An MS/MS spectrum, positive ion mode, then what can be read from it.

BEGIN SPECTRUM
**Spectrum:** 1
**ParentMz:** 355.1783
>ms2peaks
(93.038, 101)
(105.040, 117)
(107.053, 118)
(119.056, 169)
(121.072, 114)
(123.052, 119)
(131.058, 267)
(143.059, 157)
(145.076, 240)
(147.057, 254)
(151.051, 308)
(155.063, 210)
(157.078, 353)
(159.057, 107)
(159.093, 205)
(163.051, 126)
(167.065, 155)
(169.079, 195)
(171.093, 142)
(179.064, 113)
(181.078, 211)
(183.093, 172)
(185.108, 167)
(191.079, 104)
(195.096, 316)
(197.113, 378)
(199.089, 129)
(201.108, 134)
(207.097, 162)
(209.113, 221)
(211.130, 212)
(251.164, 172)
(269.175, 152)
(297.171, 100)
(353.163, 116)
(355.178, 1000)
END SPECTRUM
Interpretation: Small ions: 145.076 C9H9N2+. It comes off at 3.8 min.

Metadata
Sample origin: Sarcophyton glaucum
Instrument: maXis
Method: C18 reverse phase, ESI positive, maXis
Extract: dichloromethane-methanol (1:1)
Latitude and longitude as deposited: 7.27 N, 134.53 E
Genotype: clade F
Material: soft coral tissue, dried
Project: Sarcophyton coral samples from Palau
